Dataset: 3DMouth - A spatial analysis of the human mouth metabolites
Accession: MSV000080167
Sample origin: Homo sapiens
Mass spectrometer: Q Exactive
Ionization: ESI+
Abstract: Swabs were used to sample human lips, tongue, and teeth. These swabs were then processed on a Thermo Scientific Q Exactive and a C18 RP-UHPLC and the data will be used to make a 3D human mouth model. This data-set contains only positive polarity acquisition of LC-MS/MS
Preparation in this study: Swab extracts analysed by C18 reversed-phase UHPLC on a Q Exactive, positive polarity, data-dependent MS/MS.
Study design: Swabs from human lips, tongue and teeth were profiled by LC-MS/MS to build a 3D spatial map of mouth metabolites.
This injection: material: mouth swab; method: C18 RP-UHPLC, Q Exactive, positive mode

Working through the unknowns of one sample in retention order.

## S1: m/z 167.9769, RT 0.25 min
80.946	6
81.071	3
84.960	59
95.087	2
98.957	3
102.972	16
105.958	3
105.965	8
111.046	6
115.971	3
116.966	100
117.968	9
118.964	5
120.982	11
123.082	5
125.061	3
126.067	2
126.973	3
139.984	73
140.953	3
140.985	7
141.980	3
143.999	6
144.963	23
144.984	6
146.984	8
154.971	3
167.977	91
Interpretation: Reads as inorganic or metal-containing ion. (p = 0.80)

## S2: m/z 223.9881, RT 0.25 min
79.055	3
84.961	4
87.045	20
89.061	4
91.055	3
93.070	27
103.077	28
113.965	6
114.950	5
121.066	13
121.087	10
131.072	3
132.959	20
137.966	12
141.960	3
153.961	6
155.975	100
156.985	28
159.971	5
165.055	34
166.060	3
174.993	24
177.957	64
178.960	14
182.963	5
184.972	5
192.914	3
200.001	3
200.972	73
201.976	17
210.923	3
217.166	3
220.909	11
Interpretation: Reads as inorganic or metal-containing ion. (p = 0.80)

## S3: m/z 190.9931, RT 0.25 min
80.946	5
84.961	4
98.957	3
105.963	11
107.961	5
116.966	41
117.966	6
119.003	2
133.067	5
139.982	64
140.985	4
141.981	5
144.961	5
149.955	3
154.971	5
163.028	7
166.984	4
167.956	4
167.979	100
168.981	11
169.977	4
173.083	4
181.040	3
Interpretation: Reads as inorganic or metal-containing ion. (p = 0.80)

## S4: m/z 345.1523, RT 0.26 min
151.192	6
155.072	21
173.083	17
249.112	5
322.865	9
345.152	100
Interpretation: The ion is C14H26NaO8+. Another ion of the same compound would help confirm this.

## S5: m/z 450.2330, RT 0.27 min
111.044	11	C6H7O2+
127.077	3
129.056	4
155.070	100
156.074	10
173.081	23	C8H13O4+
217.107	20	C10H17O5+
261.138	4
345.158	2
389.181	12	C18H29O9+ (C2H7NO lost)
433.150	4
433.207	88	C20H33O10+ (NH3 lost)
434.210	25
435.221	3
Interpretation: [M+NH4]+ of C20H32O10, probably 1,4,7,14,17,20-hexaoxacyclohexacosane-8,13,21,26-tetrone, O=C1CCCCC(=O)OCCOCCOC(=O)CCCCC(=O)OCCOCCO1. Class: Carboxylic acids and derivatives. (p = 0.74).
Ranked candidates for C20H32O10 [M+NH4]+: 0.74 1,4,7,14,17,20-hexaoxacyclohexacosane-8,13,21,26-tetrone, O=C1CCCCC(=O)OCCOCCOC(=O)CCCCC(=O)OCCOCCO1; 0.26 not listed

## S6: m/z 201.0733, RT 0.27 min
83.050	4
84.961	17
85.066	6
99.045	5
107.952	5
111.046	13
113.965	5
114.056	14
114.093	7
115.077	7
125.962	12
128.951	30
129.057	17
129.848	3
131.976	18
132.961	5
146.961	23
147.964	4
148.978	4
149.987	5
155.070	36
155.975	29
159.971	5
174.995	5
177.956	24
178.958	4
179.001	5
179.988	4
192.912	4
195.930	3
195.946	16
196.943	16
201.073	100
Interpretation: Best ion formula, uncertain: C7H14NaO5+. This spectrum alone may not be enough to confirm it. Some main peaks are unassigned, so the spectrum may be mixed.

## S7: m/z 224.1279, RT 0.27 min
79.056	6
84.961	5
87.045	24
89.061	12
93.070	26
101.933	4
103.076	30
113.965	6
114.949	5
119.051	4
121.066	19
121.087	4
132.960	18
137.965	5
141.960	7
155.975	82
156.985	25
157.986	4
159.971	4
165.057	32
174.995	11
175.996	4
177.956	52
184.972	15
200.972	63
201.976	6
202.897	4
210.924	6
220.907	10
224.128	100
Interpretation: The ion is C12H18NO3+. A better scan would help confirm this. Some main peaks are unassigned, so the spectrum may be mixed.

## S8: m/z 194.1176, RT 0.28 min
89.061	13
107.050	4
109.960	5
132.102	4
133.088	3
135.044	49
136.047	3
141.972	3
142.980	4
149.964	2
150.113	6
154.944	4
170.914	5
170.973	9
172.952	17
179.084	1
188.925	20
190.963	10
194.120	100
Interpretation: Losses from the precursor: C3H9N to 135.044. No confident formula. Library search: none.
